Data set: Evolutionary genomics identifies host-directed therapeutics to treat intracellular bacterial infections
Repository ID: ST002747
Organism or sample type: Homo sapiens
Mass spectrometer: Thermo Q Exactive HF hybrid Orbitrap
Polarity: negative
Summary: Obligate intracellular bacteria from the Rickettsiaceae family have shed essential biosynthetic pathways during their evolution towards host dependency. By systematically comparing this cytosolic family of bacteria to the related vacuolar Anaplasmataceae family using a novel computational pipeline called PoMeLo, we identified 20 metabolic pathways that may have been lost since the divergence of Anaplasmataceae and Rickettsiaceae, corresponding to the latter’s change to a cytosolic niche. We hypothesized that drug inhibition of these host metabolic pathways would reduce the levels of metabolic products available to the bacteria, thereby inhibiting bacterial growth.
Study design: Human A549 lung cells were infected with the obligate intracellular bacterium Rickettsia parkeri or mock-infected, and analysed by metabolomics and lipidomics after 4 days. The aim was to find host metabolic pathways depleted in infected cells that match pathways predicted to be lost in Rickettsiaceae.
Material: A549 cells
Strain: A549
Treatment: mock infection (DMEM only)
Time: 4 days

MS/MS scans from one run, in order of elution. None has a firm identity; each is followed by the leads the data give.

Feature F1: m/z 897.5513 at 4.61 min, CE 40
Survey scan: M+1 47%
897.550 100 C48H82O13P- (precursor)
78.958 54 O3P-
241.011 29 C6H10O8P-
295.265 24 C19H35O2-
301.789 20
152.995 18
132.822 12
124.146 11
388.795 11
310.669 11
232.961 10
-> Ion formula probably C48H82O13P-. This scan alone may not settle the call.

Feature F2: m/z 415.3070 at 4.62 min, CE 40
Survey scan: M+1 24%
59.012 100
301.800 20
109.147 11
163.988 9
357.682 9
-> Ion formula probably C23H43O6-.

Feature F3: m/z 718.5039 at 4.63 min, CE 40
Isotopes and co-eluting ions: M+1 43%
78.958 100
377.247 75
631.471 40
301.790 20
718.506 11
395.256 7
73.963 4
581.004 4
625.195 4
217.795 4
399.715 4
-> Ion formula C38H73NO9P-; adduct and structure open.

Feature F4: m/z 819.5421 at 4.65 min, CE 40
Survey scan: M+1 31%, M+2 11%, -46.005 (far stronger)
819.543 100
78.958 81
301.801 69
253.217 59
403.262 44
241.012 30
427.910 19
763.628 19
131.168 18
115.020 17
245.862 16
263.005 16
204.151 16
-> Ion formula probably C43H80O12P-. This scan alone may not settle the call.

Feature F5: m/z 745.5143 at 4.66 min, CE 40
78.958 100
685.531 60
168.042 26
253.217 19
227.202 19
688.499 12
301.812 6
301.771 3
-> Ion formula probably C39H74N2O9P-. The spectrum may be mixed.

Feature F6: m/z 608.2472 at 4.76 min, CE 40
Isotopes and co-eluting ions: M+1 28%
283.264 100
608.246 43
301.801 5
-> Formula candidates: C28H38N3O12- (score 0.47, explains 75%). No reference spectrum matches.

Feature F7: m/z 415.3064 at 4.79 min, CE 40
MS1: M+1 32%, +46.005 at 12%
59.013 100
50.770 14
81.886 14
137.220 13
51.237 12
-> Ion formula probably C23H43O6-. This scan alone may not settle the call.

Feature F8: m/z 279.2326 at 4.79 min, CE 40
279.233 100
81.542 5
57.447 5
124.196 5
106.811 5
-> Ion formula probably C18H31O2-. This scan alone may not settle the call.

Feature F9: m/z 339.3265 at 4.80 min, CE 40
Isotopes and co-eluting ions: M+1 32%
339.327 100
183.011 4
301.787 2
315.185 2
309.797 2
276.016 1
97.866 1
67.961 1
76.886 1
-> Ion formula probably C22H43O2-. This scan alone may not settle the call.

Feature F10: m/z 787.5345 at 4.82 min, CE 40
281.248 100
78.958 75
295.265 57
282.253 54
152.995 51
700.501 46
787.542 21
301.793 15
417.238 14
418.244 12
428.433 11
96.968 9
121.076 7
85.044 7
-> Ion formula C42H77NO10P-; adduct and structure open. What was isolated is the M+1 isotope of that ion.

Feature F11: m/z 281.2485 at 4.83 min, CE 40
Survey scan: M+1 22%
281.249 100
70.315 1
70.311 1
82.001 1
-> Ion formula probably C18H33O2-. This scan alone may not settle the call.

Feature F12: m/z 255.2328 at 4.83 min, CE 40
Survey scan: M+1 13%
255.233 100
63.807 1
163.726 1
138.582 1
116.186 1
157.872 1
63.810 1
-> Ion formula probably C16H31O2-. This scan alone may not settle the call.

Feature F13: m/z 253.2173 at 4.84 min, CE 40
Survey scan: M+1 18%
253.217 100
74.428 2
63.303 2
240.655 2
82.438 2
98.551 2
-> Ion formula probably C16H29O2-. This scan alone may not settle the call.

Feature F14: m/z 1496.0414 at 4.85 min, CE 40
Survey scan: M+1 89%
747.520 100
281.249 74 C18H33O2-
255.233 28 C16H31O2-
152.995 8 C3H6O5P-
-> Ion formula C80H153O20P2-; adduct and structure open. Class: Glycerophospholipids. This ion alone may not settle the call.

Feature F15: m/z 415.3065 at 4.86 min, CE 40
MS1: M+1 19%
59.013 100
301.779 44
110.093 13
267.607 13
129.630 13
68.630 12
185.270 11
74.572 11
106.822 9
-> Ion formula probably C23H43O6-. This scan alone may not settle the call. Much of the strong signal is not assigned to this ion.

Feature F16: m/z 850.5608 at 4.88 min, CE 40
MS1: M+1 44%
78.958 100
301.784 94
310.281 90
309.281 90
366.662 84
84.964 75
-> Ion formula C47H81NO10P-; adduct and structure open. This scan alone may not settle the call. Much of the strong signal is not assigned to this ion.

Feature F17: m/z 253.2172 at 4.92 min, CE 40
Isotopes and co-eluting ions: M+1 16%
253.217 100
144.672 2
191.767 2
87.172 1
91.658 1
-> Ion formula probably C16H29O2-. This scan alone may not settle the call.

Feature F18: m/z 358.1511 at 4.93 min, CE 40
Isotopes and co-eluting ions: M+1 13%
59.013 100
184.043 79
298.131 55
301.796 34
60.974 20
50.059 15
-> Ion formula probably C16H24NO8-.

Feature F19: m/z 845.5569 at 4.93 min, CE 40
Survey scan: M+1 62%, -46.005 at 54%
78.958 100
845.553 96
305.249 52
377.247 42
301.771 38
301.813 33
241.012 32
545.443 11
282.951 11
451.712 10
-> Ion formula probably C45H82O12P-.

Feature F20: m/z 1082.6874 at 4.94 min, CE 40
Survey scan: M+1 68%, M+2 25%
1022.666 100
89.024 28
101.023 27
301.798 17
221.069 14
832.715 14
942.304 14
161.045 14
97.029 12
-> Ion formula probably C54H100NO20-.

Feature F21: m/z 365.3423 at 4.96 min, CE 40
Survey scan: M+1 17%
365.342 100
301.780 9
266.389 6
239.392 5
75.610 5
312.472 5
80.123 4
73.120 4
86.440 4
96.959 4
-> Ion formula probably C24H45O2-. May be an in-source fragment.

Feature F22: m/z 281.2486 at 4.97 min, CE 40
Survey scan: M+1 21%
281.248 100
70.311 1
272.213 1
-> Ion formula probably C18H33O2-. This scan alone may not settle the call.
